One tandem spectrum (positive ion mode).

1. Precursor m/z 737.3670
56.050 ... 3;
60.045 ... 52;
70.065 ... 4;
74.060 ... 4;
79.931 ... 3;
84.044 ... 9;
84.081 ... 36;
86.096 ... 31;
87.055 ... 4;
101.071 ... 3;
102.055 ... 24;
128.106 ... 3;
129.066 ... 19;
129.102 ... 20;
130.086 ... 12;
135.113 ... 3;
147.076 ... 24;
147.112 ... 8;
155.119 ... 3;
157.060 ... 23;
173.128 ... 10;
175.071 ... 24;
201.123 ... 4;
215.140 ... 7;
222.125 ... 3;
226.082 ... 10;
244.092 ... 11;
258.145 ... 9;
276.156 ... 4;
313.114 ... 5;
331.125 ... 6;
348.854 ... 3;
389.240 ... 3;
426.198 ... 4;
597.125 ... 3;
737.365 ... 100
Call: Likely formula C29H52N8O14 ([M+H]+, ion C29H53N8O14+). Observed at 68 s.
Assigned peaks: 56.050 C3H6N+; 60.045 C2H6NO+; 70.065 C4H8N+; 74.060 C3H8NO+; 84.044 C4H6NO+; 84.081 C5H10N+; 86.096 C5H12N+; 87.055 C3H7N2O+; 101.071 C4H9N2O+; 102.055 C4H8NO2+; 128.106 C7H14NO+; 129.066 C5H9N2O2+; 129.102 C6H13N2O+; 130.086 C6H12NO2+; 135.113 C5H15N2O2+; 147.076 C5H11N2O3+; 147.112 C6H15N2O2+; 157.060 C6H9N2O3+; 173.128 C8H17N2O2+; 175.071 C6H11N2O4+; 201.123 C9H17N2O3+; 215.140 C10H19N2O3+; 226.082 C9H12N3O4+; 244.092 C9H14N3O5+; 258.145 C11H20N3O4+; 737.365 C29H53N8O14+ precursor
Structure candidates for C29H52N8O14 [M+H]+, most likely first: CC(C)CC(NC(=O)C(CO)NC(=O)C(CO)NC(=O)C(CO)NC(=O)C(N)CO)C(=O)NC(CCC(=O)O)C(=O)NC(CCCCN)C(=O)O (in silico) 0.12; other 0.88

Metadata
Organism: Mus musculus
MS platform: Q Exactive
Preparation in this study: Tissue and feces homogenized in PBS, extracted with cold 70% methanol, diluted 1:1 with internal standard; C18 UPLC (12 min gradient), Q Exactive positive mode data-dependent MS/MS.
Genotype: wild type
Extract: 70% methanol
Material: jejunum
Title: BAAT knockout mouse metabolome
Tags: Mouse, bile acid, BAAT
MassIVE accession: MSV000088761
